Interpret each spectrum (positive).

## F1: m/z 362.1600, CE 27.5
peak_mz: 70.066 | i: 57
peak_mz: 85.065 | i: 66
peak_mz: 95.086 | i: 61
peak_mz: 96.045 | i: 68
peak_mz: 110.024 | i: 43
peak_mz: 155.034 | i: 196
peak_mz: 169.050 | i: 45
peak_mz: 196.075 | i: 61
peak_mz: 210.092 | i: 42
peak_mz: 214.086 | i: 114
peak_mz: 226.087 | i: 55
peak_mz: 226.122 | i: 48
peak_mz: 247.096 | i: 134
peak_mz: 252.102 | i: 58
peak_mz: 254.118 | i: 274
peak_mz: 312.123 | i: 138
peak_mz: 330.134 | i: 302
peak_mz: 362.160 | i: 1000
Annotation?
Ion C19H24NO6+, likely [M+H]+ of C19H23NO6; structure open. Estimated probability 0.81.
Peak formulas, by exact mass: 70.066 C4H8N+; 85.065 C5H9O+; 95.086 C7H11+; 96.045 C5H6NO+; 110.024 C5H4NO2+; 155.034 C7H7O4+; 169.050 C8H9O4+ (loss of C11H15NO2); 196.075 C13H10NO+ (loss of C6H14O5); 210.092 C14H12NO+ (loss of C5H12O5); 214.086 C13H12NO2+ (loss of C6H12O4); 226.087 C14H12NO2+ (loss of C5H12O4); 247.096 C14H15O4+ (loss of C5H9NO2); 252.102 C16H14NO2+ (loss of C3H10O4); 254.118 C16H16NO2+ (loss of C3H8O4); 312.123 C18H18NO4+ (loss of CH6O2); 330.134 C18H20NO5+ (loss of CH4O); 362.160 C19H24NO6+ (precursor)

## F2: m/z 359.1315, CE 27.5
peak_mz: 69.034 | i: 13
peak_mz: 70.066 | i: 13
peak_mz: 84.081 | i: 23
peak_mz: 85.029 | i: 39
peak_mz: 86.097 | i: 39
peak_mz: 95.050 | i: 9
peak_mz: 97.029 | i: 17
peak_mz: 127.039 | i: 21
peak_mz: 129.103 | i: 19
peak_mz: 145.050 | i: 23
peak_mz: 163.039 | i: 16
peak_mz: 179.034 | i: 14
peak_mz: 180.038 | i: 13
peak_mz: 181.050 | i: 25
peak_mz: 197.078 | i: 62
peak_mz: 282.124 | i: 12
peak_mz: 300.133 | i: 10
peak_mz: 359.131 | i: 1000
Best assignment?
Losses from the precursor: C6H10O5 to 197.078. Low-mass fragments fit 145.050 C6H9O4+, 129.103 C6H13N2O+, 127.039 C6H7O3+, 97.029 C5H5O2+, 95.050 C6H7O+, 86.097 C5H12N+. Possible markers: 86.097 (leucine or isoleucine immonium). No confident formula. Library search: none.

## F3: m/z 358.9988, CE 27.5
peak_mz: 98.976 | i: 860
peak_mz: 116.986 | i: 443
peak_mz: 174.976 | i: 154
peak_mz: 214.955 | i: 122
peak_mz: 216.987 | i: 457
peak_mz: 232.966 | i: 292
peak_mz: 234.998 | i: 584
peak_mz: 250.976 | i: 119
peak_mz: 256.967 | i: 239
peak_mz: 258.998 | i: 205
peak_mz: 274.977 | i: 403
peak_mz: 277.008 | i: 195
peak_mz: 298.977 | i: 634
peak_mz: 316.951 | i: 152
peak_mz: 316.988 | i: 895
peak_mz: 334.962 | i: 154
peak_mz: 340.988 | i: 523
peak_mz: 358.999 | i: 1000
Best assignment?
Reads as inorganic or metal-containing ion. Estimated probability 0.80.

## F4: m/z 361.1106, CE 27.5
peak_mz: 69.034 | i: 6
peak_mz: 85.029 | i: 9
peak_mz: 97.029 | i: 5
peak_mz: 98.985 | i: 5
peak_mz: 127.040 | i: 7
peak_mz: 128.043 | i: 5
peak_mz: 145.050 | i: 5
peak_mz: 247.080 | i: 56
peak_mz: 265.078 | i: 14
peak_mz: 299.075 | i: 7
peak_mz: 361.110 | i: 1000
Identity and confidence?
Low-mass fragments fit 145.050 C6H9O4+, 127.040 C6H7O3+, 97.029 C5H5O2+, 85.029 C4H5O2+. No confident formula. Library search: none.

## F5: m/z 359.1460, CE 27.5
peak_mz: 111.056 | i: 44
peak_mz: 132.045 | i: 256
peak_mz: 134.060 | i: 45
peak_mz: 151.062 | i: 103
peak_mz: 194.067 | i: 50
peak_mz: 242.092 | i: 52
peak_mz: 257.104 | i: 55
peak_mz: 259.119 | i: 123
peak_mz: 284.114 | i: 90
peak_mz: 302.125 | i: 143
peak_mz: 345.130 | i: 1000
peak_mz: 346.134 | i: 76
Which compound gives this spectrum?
Low-mass fragments fit 151.062 C6H7N4O+. Formula candidates: C16H19N6O4+ (score 0.35, explains 92%); C16H27N2O3S2+ (score 0.27, explains 81%). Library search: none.

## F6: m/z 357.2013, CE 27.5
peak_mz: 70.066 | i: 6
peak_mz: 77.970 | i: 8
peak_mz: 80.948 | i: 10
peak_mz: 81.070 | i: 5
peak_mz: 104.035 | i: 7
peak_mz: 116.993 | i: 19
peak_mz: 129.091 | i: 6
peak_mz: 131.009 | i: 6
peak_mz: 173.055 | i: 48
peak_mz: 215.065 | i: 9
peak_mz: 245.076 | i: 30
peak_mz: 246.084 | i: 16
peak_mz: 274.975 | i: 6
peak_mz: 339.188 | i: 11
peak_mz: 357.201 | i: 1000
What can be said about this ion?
Low-mass fragments fit 129.091 C7H13O2+, 81.070 C6H9+, 70.066 C4H8N+. No confident formula. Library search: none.

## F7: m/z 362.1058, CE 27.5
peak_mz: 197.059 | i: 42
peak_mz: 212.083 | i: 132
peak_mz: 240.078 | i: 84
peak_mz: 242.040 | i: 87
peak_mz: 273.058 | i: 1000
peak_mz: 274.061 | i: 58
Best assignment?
Formula candidates: C18H20NO5S+ (score 0.75, explains 83%). Top candidate: [M+H]+ of C18H19NO5S. Assuming C18H20NO5S+: main product ions: 273.058 C15H13O3S+, 197.059 C13H9O2+. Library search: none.

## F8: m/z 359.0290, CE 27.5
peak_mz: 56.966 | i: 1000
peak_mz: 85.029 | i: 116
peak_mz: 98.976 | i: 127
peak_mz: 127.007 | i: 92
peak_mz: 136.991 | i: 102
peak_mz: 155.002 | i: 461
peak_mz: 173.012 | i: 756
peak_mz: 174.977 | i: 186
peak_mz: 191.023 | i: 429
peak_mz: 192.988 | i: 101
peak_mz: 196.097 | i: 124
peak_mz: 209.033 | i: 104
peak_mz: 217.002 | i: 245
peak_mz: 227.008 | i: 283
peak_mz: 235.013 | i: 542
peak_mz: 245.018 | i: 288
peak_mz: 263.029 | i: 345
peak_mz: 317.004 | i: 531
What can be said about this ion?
Low-mass fragments fit 85.029 C4H5O2+. No confident formula. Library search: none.

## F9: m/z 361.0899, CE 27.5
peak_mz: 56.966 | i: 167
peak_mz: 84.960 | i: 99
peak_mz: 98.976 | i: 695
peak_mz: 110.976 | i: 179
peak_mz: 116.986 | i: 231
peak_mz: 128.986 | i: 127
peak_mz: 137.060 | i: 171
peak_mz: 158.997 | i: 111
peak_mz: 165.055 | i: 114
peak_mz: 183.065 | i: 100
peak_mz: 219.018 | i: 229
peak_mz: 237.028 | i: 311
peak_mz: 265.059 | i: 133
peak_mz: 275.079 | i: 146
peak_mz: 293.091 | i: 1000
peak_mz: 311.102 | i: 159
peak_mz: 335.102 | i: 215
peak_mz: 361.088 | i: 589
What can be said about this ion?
Reads as calcium adduct ion (CaC10H22N2O8Na+). Estimated probability 0.51.

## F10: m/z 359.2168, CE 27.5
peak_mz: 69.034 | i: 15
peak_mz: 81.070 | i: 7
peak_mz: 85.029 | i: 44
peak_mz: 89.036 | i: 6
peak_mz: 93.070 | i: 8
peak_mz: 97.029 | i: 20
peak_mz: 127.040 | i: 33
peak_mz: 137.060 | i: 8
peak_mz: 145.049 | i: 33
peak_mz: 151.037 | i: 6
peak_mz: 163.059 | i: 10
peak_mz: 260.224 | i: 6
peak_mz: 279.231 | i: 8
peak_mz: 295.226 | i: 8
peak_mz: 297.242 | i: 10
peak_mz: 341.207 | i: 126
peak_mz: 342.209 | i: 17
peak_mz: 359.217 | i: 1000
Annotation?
Losses from the precursor: H2O to 341.207. Formula candidates: C17H31N2O6+ (score 0.67, explains 51%). Top candidate: [M+H]+ of C17H30N2O6. Assuming C17H31N2O6+: peaks explained: 341.207 C17H29N2O5+, 163.059 C6H11O5+, 145.049 C6H9O4+, 137.060 C8H9O2+, 127.040 C6H7O3+, 97.029 C5H5O2+, 93.070 C7H9+, 85.029 C4H5O2+, 81.070 C6H9+, 69.034 C4H5O+. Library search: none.

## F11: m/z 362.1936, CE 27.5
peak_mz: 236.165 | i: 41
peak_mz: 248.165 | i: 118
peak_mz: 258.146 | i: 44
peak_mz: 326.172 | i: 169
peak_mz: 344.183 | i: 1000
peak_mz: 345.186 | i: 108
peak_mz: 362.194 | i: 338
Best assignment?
Best ion formula, uncertain: C18H29NNaO5+. Estimated probability 0.53.
Peak formulas, by exact mass: 236.165 C14H22NO2+ (loss of C4H7NaO3); 248.165 C15H22NO2+ (loss of C3H7NaO3); 258.146 C14H21NNaO2+ (loss of C4H8O3); 344.183 C18H27NNaO4+ (loss of H2O); 362.194 C18H29NNaO5+ (precursor)

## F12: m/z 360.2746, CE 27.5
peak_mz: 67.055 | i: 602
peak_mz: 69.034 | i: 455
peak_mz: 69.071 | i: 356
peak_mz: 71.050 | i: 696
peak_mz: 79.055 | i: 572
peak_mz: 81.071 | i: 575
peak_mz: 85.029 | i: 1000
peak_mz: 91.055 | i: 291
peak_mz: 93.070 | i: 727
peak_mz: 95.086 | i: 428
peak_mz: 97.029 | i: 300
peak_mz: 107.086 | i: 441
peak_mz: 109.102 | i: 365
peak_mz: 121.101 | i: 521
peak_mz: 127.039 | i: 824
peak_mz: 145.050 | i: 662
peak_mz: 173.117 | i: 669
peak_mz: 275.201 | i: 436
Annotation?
Ion C19H38NO5+, likely [M+NH4]+ of C19H34O5; structure open. Estimated probability 0.84.
Peak formulas, by exact mass: 67.055 C5H7+; 69.034 C4H5O+; 69.071 C5H9+; 71.050 C4H7O+; 79.055 C6H7+; 81.071 C6H9+; 85.029 C4H5O2+; 91.055 C7H7+; 93.070 C7H9+; 95.086 C7H11+; 97.029 C5H5O2+; 107.086 C8H11+; 109.102 C8H13+; 121.101 C9H13+; 127.039 C6H7O3+; 145.050 C6H9O4+; 173.117 C9H17O3+ (loss of C10H21NO2); 275.201 C18H27O2+ (loss of CH11NO3)

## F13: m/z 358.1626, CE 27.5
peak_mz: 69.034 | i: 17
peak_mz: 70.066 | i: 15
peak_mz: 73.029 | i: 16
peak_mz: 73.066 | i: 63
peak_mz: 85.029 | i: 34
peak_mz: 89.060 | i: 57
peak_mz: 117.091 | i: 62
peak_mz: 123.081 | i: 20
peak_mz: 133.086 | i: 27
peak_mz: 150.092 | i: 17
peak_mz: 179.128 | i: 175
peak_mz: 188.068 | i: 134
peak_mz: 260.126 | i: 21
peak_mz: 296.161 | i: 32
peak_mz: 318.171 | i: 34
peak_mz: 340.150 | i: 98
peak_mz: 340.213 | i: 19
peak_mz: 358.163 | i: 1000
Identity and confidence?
Best ion formula, uncertain: C18H25NNaO5+. Estimated probability 0.63.
Peak formulas, by exact mass: 69.034 C4H5O+; 70.066 C4H8N+; 73.029 C3H5O2+; 73.066 C4H9O+; 85.029 C4H5O2+; 117.091 C6H13O2+; 123.081 C8H11O+; 150.092 C9H12NO+; 179.128 C8H19O4+ (loss of C10H6NNaO); 188.068 C9H11NNaO2+ (loss of C9H14O3); 260.126 C13H19NNaO3+ (loss of C5H6O2); 296.161 C17H23NNaO2+ (loss of CH2O3); 318.171 C18H24NO4+ (loss of HNaO); 358.163 C18H25NNaO5+ (precursor)

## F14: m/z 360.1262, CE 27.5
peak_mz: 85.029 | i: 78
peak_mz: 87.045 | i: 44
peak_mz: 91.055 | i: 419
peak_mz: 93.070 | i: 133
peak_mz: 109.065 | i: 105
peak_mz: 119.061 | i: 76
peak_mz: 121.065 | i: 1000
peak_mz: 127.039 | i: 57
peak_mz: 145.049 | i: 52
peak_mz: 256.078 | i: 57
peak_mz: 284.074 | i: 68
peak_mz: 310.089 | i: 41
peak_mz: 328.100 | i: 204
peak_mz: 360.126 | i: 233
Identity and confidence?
Ion C19H22NO4S+, likely [M+H]+ of C19H21NO4S; structure open. Estimated probability 0.84.
Peak formulas, by exact mass: 85.029 C4H5O2+; 87.045 C4H7O2+; 91.055 C7H7+; 93.070 C7H9+; 109.065 C7H9O+; 121.065 C8H9O+; 127.039 C6H7O3+; 145.049 C6H9O4+; 256.078 C15H14NOS+ (loss of C4H8O3); 284.074 C16H14NO2S+ (loss of C3H8O2); 328.100 C18H18NO3S+ (loss of CH4O); 360.126 C19H22NO4S+ (precursor)

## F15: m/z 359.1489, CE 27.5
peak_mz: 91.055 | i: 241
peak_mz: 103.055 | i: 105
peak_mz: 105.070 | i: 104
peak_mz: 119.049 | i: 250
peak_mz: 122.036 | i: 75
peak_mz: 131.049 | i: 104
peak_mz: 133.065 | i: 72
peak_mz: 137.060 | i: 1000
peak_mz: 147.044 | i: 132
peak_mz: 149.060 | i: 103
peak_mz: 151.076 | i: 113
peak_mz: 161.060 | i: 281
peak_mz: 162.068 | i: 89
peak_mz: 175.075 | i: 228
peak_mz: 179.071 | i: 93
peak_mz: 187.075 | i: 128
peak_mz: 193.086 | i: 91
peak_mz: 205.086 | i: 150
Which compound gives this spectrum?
Tentatively COc1cc(C(O)C(CO)Oc2ccc(C=CCO)cc2OC)ccc1O (C20H24O7, [M+H-H2O]+). Estimated probability 0.58.
Possible structures for C20H24O7 [M+H-H2O]+ (probability): COc1cc(C(O)C(CO)Oc2ccc(C=CCO)cc2OC)ccc1O (0.58); none of these (0.42)
Peak formulas, by exact mass: 91.055 C7H7+; 103.055 C8H7+; 105.070 C8H9+; 119.049 C8H7O+; 131.049 C9H7O+; 133.065 C9H9O+; 137.060 C8H9O2+; 147.044 C9H7O2+; 149.060 C9H9O2+; 151.076 C9H11O2+; 161.060 C10H9O2+ (loss of C10H14O4); 175.075 C11H11O2+ (loss of C9H12O4); 179.071 C10H11O3+ (loss of C10H12O3); 187.075 C12H11O2+ (loss of C8H12O4); 193.086 C11H13O3+ (loss of C9H10O3); 205.086 C12H13O3+ (loss of C8H10O3)

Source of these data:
Species named by the depositors: Stemona japonica
Mass spectrometer: Q Exactive
Project: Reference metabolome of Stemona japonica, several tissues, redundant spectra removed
